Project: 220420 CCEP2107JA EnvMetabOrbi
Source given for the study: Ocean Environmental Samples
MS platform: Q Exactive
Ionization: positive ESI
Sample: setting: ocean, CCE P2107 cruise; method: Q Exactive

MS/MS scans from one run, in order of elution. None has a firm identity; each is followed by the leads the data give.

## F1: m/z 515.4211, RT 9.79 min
strong (>30%): 114.0914 [C6H12NO+] 131.1182 [C6H15N2O+] 471.4321 [C31H55N2O+ loss of CO2]
medium (5-30%): 81.0701 [C6H9+] 85.0650 [C5H9O+] 93.0700 [C7H9+] 95.0490 [C6H7O+] 95.0857 [C7H11+] 105.0700 [C8H9+] 107.0857 [C8H11+] 109.0651 [C7H9O+] 109.1013 [C8H13+] 119.0856 [C9H11+] 121.0649 [C8H9O+] 121.1013 [C9H13+] 123.0809 [C8H11O+] 133.1010 [C10H13+] 135.0804 [C9H11O+] 145.1016 [C11H13+] 161.0962 [C11H13O+] 171.1172 [C13H15+] 403.3686 [C26H47N2O+]
ID: Ion C32H55N2O3+, likely [M+H]+ of C32H54N2O3; structure open.

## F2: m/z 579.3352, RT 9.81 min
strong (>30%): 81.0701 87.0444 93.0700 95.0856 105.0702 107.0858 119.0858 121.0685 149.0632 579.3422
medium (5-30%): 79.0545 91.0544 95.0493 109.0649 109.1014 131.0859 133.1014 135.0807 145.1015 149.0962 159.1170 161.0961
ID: Tentative formulas, best first: C32H51O7S+ (100% of fragment height). Under C32H51O7S+: fragments: 161.0961 C11H13O+, 159.1170 C12H15+, 149.0962 C10H13O+, 149.0632 C6H13O2S+, 145.1015 C11H13+, 135.0807 C9H11O+, 133.1014 C10H13+, 131.0859 C10H11+, 121.0685 C5H13OS+, 119.0858 C9H11+, 109.1014 C8H13+, 109.0649 C7H9O+, 107.0858 C8H11+, 105.0702 C8H9+, 95.0856 C7H11+, 95.0493 C6H7O+, 93.0700 C7H9+, 91.0544 C7H7+, 87.0444 C4H7O2+, 81.0701 C6H9+, 79.0545 C6H7+. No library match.

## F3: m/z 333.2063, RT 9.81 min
strong (>30%): 149.0600 [C9H9O2+] 150.0633 333.2084 [C20H29O4+ (precursor)]
medium (5-30%): 95.0857 [C7H11+] 105.0336 [C7H5O+] 106.0370 107.0857 [C8H11+] 109.1013 [C8H13+] 119.0856 [C9H11+] 121.1013 [C9H13+] 133.1013 [C10H13+] 145.1014 [C11H13+] 151.1118 [C10H15O+] 159.1169 [C12H15+] 171.1170 [C13H15+] 191.1431 [C13H19O+] 255.1744 [C18H23O+ loss of C2H6O3] 273.1489 [C17H21O3+ loss of C3H8O] 287.2007 [C19H27O2+ loss of CH2O2] 301.1439 301.1801 [C19H25O3+ loss of CH4O] 315.1958 [C20H27O3+ loss of H2O]
ID: Ion C20H29O4+, likely [M+H]+ of C20H28O4; structure open.

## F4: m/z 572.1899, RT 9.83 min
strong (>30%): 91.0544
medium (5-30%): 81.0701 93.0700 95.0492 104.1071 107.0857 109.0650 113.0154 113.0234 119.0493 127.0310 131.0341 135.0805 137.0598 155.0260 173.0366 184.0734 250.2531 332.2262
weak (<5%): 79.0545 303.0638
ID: Low-mass fragments fit 137.0598 C8H9O2+, 135.0805 C9H11O+, 131.0341 C5H7O4+, 113.0234 C5H5O3+, 109.0650 C7H9O+, 107.0857 C8H11+, 104.1071 C5H14NO+, 95.0492 C6H7O+, 93.0700 C7H9+, 91.0544 C7H7+, 81.0701 C6H9+. Possible markers: 91.0544 (benzyl or tropylium). Tentative formulas, best first: C25H35NO12P+ (100% of fragment height). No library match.

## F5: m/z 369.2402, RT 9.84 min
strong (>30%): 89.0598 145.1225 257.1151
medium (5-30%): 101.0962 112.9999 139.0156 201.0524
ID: Tentative formulas, best first: C17H38O6P+ (100% of fragment height); C22H34NaO3+ (98% of fragment height). The first would be C17H37O6P as [M+H]+. Under C17H38O6P+: fragments: 257.1151 C9H22O6P+, 201.0524 C5H14O6P+, 145.1225 C8H17O2+, 139.0156 C3H8O4P+, 112.9999 CH6O4P+, 101.0962 C6H13O+, 89.0598 C4H9O2+. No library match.

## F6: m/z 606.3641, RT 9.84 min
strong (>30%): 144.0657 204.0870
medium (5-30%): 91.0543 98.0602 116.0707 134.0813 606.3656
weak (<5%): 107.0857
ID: Tentative formulas, best first: C33H52NO9+ (100% of fragment height). Under C33H52NO9+: fragment formulas: 204.0870 C8H14NO5+, 107.0857 C8H11+, 91.0543 C7H7+. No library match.

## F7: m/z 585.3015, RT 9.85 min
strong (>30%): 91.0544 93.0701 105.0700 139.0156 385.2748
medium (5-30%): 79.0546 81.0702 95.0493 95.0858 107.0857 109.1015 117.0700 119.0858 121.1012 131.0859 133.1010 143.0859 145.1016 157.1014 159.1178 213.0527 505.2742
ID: Low-mass fragments fit 157.1014 C12H13+, 145.1016 C11H13+, 143.0859 C11H11+, 133.1010 C10H13+, 131.0859 C10H11+, 121.1012 C9H13+, 119.0858 C9H11+, 117.0700 C9H9+, 109.1015 C8H13+, 107.0857 C8H11+, 105.0700 C8H9+, 95.0858 C7H11+, 95.0493 C6H7O+, 93.0701 C7H9+, 91.0544 C7H7+, 81.0702 C6H9+, 79.0546 C6H7+. Possible markers: 91.0544 (benzyl or tropylium). Formula: undetermined. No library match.

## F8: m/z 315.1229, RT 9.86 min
strong (>30%): 133.1013 [C10H13+] 149.0600 [C9H9O2+]
medium (5-30%): 93.0701 [C7H9+] 95.0857 [C7H11+] 105.0337 [C7H5O+] 105.0700 [C8H9+] 107.0856 [C8H11+] 109.1013 [C8H13+] 119.0857 [C9H11+] 121.1014 [C9H13+] 135.0807 [C9H11O+] 136.1122 137.0961 [C9H13O+] 157.1016 [C12H13+] 195.1172 [C15H15+] 196.1339 209.1328 [C16H17+] 241.1223 [C16H17O2+ loss of C2H2O3] 255.1384 255.1755 283.1332 297.1850
ID: Likely Diethylene glycol dibenzoate, O=C(OCCOCCOC(=O)c1ccccc1)c1ccccc1 or a close isomer (C18H18O5, [M+H]+).
Possible structures for C18H18O5 [M+H]+ (probability): Diethylene glycol dibenzoate, O=C(OCCOCCOC(=O)c1ccccc1)c1ccccc1: 29%; not listed: 71%

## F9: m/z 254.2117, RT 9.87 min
strong (>30%): 83.0857 [C6H11+] 95.0858 [C7H11+] 109.1016 [C8H13+] 211.0993 237.1488 254.2117 [C15H28NO2+ (precursor)]
medium (5-30%): 81.0702 [C6H9+] 93.0701 [C7H9+] 97.0649 [C6H9O+] 97.1012 [C7H13+] 107.0857 [C8H11+] 111.0806 [C7H11O+] 121.1010 [C9H13+] 123.1166 [C9H15+] 135.1173 [C10H15+] 149.1328 [C11H17+] 153.0914 [C9H13O2+] 168.1105 208.2058 [C14H26N+ loss of CH2O2] 212.1365 219.2112 237.2213
ID: Ion formula C15H28NO2+; adduct and structure open.

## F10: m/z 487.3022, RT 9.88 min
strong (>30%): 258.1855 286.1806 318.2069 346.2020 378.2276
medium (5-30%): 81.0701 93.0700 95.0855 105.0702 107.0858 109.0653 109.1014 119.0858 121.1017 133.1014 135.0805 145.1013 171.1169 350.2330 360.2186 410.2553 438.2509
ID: Low-mass fragments fit 171.1169 C13H15+, 145.1013 C11H13+, 135.0805 C9H11O+, 133.1014 C10H13+, 121.1017 C9H13+, 119.0858 C9H11+, 109.1014 C8H13+, 109.0653 C7H9O+, 107.0858 C8H11+, 105.0702 C8H9+, 95.0855 C7H11+, 93.0700 C7H9+, 81.0701 C6H9+. Formula: undetermined. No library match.

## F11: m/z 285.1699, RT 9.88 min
strong (>30%): 149.0600 [C9H9O2+] 150.0633
medium (5-30%): 81.0702 [C6H9+] 95.0857 [C7H11+] 105.0336 [C7H5O+] 106.0369 107.0857 [C8H11+] 109.0649 [C7H9O+] 109.1014 [C8H13+] 111.0805 [C7H11O+] 121.1014 [C9H13+] 151.0758 [C9H11O2+] 167.1068 [C10H15O2+] 169.0862 [C9H13O3+] 179.1431 [C12H19O+] 183.1169 [C14H15+] 197.1326 211.1330 [C12H19O3+ loss of C3H6O2] 225.1300 225.1670 253.1008 267.1599 [C15H23O4+ loss of H2O]
ID: Ion C15H25O5+, likely [M+H]+ of C15H24O5; structure open.

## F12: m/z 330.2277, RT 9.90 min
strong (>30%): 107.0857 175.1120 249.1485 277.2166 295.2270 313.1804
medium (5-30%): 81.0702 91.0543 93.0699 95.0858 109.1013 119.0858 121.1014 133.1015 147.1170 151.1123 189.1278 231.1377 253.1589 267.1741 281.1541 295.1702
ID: Low-mass fragments fit 151.1123 C10H15O+, 121.1014 C9H13+, 119.0858 C9H11+, 109.1013 C8H13+, 107.0857 C8H11+, 95.0858 C7H11+, 93.0699 C7H9+, 91.0543 C7H7+, 81.0702 C6H9+. Possible markers: 91.0543 (benzyl or tropylium). Formula: undetermined. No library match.

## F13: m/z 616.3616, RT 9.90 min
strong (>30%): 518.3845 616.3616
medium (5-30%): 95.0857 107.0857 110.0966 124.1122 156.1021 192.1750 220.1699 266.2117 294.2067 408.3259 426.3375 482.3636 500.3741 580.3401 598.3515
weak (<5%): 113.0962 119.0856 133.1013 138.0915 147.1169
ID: Losses from the precursor: H2O to 598.3515, 2 H2O to 580.3401, H3PO4 to 518.3845. Low-mass fragments fit 156.1021 C8H14NO2+, 147.1169 C11H15+, 138.0915 C8H12NO+, 133.1013 C10H13+, 124.1122 C8H14N+, 119.0856 C9H11+, 113.0962 C7H13O+, 110.0966 C7H12N+, 107.0857 C8H11+, 95.0857 C7H11+. Tentative formulas, best first: C33H55KNO7+ (100% of fragment height). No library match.

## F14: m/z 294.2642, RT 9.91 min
strong (>30%): 89.0599 133.0862 151.0968 [C6H15O4+]
medium (5-30%): 81.0702 [C6H9+] 85.1014 [C6H13+] 93.0701 [C7H9+] 95.0856 [C7H11+] 107.0859 [C8H11+] 119.0858 [C9H11+] 121.1015 [C9H13+] 133.1011 [C10H13+] 135.1171 [C10H15+] 170.1182 217.1227 217.1593 245.1182 245.1548 248.1160 248.2010 277.1795 277.2154 277.2383 [C15H33O4+ loss of NH3]
ID: [M+NH4]+ of C15H32O4; a weak lead is 2-[2-(2-nonoxyethoxy)ethoxy]ethanol, CCCCCCCCCOCCOCCOCCO or something close to it.
Possible structures for C15H32O4 [M+NH4]+ (probability): 2-[2-(2-nonoxyethoxy)ethoxy]ethanol, CCCCCCCCCOCCOCCOCCO: 45%; 2-[2-[2-(7-methyloctoxy)ethoxy]ethoxy]ethanol, CC(C)CCCCCCOCCOCCOCCO: 4%; not listed: 51%

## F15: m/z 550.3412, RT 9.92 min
strong (>30%): 81.0702 [C6H9+] 137.1327 [C10H17+] 155.1432 [C10H19O+] 417.3370 435.3475
medium (5-30%): 87.0442 [C4H7O2+] 95.0857 [C7H11+] 109.1014 [C8H13+] 121.1013 [C9H13+] 123.1170 [C9H15+] 163.1484 [C12H19+] 183.1382 [C11H19O2+] 201.1484 [C11H21O3+] 201.1644 [C15H21+] 231.2111 [C17H27+] 249.2216 [C17H29O+] 267.2322 [C17H31O2+] 277.2168 [C18H29O2+] 295.2273 [C18H31O3+] 331.2998 [C23H39O+] 349.3108 [C23H41O2+] 399.3266
ID: Ion C27H52NO8S+, likely [M+NH4]+ of C27H48O8S; structure open.

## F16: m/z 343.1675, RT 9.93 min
strong (>30%): 95.0857 [C7H11+] 107.0857 [C8H11+] 109.1014 [C8H13+] 121.1013 [C9H13+] 133.1013 [C10H13+] 135.0805 [C9H11O+] 149.0963 [C10H13O+] 159.1171 [C12H15+] 187.1120 [C13H15O+] 205.1226 [C13H17O2+] 233.1171 243.1747 [C17H23O+ loss of CH5ClO3] 271.1696 [C18H23O2+ loss of H5ClO2] 289.1802 [C18H25O3+ loss of H3ClO] 297.1604 325.1543
medium (5-30%): 119.0856 [C9H11+] 145.1013 [C11H13+] 179.1069 [C11H15O2+] 215.1797 [C16H23+] 307.1453 311.1644
ID: Ion formula probably C18H28ClO4+. This ion alone may not settle the call.

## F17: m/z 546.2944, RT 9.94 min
strong (>30%): 285.2429 [C17H33O3+]
medium (5-30%): 81.0702 [C6H9+] 85.1014 [C6H13+] 95.0857 [C7H11+] 97.1013 [C7H13+] 109.1014 [C8H13+] 111.1170 [C8H15+] 123.1170 [C9H15+] 211.2060 [C14H27O+] 229.2167 [C14H29O2+] 303.2535 [C17H35O4+]
weak (<5%): 137.1327 [C10H17+]
ID: Tentatively the lipid SQMG 14:0 (C23H44O11S, [M+NH4]+).

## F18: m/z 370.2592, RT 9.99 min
strong (>30%): 209.1174 [C12H17O3+] 237.1124 269.1386 [C14H21O5+] 325.2013 [C18H29O5+ loss of C2H7N]
medium (5-30%): 293.1751 [C17H25O4+ loss of C3H11NO]
ID: Ion formula probably C20H36NO5+.

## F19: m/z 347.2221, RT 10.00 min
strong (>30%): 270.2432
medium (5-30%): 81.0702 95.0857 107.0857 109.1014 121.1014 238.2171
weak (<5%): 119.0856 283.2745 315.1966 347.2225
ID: Ion C21H31O4+, likely [M+H]+ of C21H30O4; structure open. Some main peaks are unassigned, so the spectrum may be mixed.

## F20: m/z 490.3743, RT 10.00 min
strong (>30%): 104.1072 [C5H14NO+] 490.3739 [C26H52NO7+ (precursor)]
medium (5-30%): 132.1021 [C6H14NO2+]
weak (<5%): 95.0493 [C6H7O+] 95.0857 [C7H11+] 107.0856 [C8H11+] 109.1015 [C8H13+] 119.0856 [C9H11+] 133.1013 [C10H13+]
ID: [M+H]+ of C26H51NO7; a weak lead is LDGCC 16:0, CCCCCCCCCCCCCCCC(=O)OCC(O)COC(OCC[N+](C)(C)C)C(=O)[O-] or something close to it.
Possible structures for C26H51NO7 [M+H]+ (probability): LDGCC 16:0, CCCCCCCCCCCCCCCC(=O)OCC(O)COC(OCC[N+](C)(C)C)C(=O)[O-]: 68%; not listed: 32%

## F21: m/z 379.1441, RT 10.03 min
strong (>30%): 107.0856 [C8H11+] 121.1014 [C9H13+] 205.1227 [C13H17O2+] 297.1619 [C17H26ClO2+ loss of CH3ClO2] 325.1563 [C18H26ClO3+ loss of H3ClO]
medium (5-30%): 93.0701 [C7H9+] 95.0856 [C7H11+] 109.1014 [C8H13+] 119.0857 [C9H11+] 133.1013 [C10H13+] 135.0807 [C9H11O+] 149.0964 [C10H13O+] 159.1170 [C12H15+] 179.1070 [C11H15O2+] 187.1121 [C13H15O+] 215.1798 [C16H23+] 233.1173 243.1748 [C17H23O+] 261.1859 [C17H25O2+] 271.1696 279.1523 [C17H24ClO+ loss of CH5ClO3] 289.1805
ID: Ion formula probably C18H29Cl2O4+.

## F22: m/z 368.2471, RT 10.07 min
strong (>30%): 154.0172 [C3H8NO4S+] 288.2903 [C17H38NO2+ loss of SO3]
medium (5-30%): 81.0702 [C6H9+] 95.0857 [C7H11+] 333.2787
weak (<5%): 85.1014 [C6H13+] 91.0544 [C7H7+] 107.0857 [C8H11+] 109.1014 [C8H13+] 121.1014 [C9H13+] 351.2894
ID: Ion C17H38NO5S+, likely [M+H]+ of C17H37NO5S; structure open.
